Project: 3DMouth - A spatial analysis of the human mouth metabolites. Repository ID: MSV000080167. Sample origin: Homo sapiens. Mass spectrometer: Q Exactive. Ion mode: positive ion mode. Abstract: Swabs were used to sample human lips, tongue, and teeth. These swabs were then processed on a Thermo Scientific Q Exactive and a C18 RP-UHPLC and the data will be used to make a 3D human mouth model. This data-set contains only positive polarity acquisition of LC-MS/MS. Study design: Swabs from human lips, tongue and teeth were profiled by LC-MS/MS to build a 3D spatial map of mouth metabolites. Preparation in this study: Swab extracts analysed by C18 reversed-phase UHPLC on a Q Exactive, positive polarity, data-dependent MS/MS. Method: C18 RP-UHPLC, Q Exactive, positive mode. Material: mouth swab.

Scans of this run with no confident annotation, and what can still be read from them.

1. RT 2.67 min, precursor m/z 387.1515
strong (>30%): 387.1523 [C18H24N2NaO6+ (precursor)]
medium (5-30%): 89.0602 [C4H9O2+] 103.0757 [C5H11O2+] 107.0705 [C4H11O3+] 114.0916 [C6H12NO+] 123.0918 [C7H11N2+] 147.1015 [C7H15O3+] 149.0709 [C8H9N2O+] 155.0702 158.1175 [C8H16NO2+] 173.0809 217.1069 219.0762 281.1130
weak (<5%): 83.0496 [C5H7O+] 111.0443 [C6H7O2+] 127.0767 [C7H11O2+] 133.0860 [C6H13O3+] 135.0489 140.1434 [C9H18N+] 147.0490 167.1179 [C9H15N2O+] 193.0606 [C9H9N2O3+] 193.0970 [C10H13N2O2+] 220.0796 325.1391 341.2224 345.1604
-> Best ion formula, uncertain: C18H24N2NaO6+. Another ion of the same compound would help confirm this.

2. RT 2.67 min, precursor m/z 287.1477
strong (>30%): 158.1176 [C8H16NO2+] 214.0585 [C9H9N3NaO2+ loss of C4H11N] 287.1476 [C13H20N4NaO2+ (precursor)]
medium (5-30%): 114.0916 [C6H12NO+] 215.0620
weak (<5%): 100.0760 111.0445 123.0917 123.1172 128.0707 149.0710 155.0702 173.0812 193.0975 202.1077 232.0692 244.0649 270.1212
-> Best ion formula, uncertain: C13H20N4NaO2+. Another ion of the same compound would help confirm this.

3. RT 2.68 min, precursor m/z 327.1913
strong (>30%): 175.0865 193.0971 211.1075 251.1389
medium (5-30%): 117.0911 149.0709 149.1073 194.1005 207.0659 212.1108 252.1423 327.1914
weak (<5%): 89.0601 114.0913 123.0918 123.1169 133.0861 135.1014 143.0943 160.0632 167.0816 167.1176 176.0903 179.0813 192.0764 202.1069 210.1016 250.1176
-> Tentative formulas, best first: C16H27N2O5+ 0.28.

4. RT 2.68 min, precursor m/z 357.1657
strong (>30%): 123.0918 [C7H11N2+] 149.0710 [C8H9N2O+]
medium (5-30%): 124.0953 150.0745 166.0974 [C8H12N3O+] 192.0766 [C9H10N3O2+] 271.1549 [C15H19N4O+ loss of C2H2N2O2] 314.1608 [C16H20N5O2+ loss of HNCO]
weak (<5%): 89.0602 103.0757 [C5H11O2+] 106.0654 108.0684 114.0917 124.0761 133.0860 134.0475 147.1014 158.1177 165.1014 167.1008 167.1177 193.0792 193.0972 272.1586 297.1338 315.1636 323.1141 340.1409
-> Best ion formula, uncertain: C17H21N6O3+.

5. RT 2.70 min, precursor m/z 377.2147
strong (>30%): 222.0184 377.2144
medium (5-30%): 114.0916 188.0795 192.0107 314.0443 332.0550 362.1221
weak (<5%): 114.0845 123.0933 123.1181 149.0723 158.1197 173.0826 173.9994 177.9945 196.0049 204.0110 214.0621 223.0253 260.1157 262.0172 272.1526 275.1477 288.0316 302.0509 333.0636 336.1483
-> Composition C16H34NaO8+; not identified further. Another ion of the same compound would help confirm this.

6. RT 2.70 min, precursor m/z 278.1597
strong (>30%): 155.0701 173.0807 261.1330 [C12H21O6+ loss of NH3]
medium (5-30%): 111.0443 [C6H7O2+] 156.0735 217.1068 [C10H17O5+ loss of C2H7NO] 262.1363
weak (<5%): 83.0496 85.0653 89.0602 [C4H9O2+] 101.0600 127.0754 129.0547 133.0858 151.0965 174.0840 199.0963 218.1104 236.0800 263.1380
-> Tentatively 1,4,7,10-tetraoxacyclohexadecane-11,16-dione, O=C1CCCCC(=O)OCCOCCOCCO1 (C12H20O6, [M+NH4]+).
Candidates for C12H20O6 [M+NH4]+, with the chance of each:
1,4,7,10-tetraoxacyclohexadecane-11,16-dione, O=C1CCCCC(=O)OCCOCCOCCO1 61%
something else 39%

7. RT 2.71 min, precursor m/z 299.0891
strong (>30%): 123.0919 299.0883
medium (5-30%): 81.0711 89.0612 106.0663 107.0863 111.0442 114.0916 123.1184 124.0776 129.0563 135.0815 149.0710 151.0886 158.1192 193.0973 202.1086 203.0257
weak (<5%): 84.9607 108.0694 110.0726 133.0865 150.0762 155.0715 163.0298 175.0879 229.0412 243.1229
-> Composition C12H20KO6+; not identified further. Another ion of the same compound would help confirm this.

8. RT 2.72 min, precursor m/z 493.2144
strong (>30%): 493.2151 [C22H34N2NaO9+ (precursor)]
medium (5-30%): 283.1149
weak (<5%): 89.0611 [C4H9O2+] 103.0767 [C5H11O2+] 257.1029 [C12H17O6+] 284.1226 327.1471 345.1516 [C14H26NaO8+] 346.1619 [C17H25NNaO5+] 405.1630 [C18H26N2NaO7+ loss of C4H8O2]
-> Ion C22H34N2NaO9+, likely [M+Na]+ of C22H34N2O9; structure open. Another ion of the same compound would help confirm this.
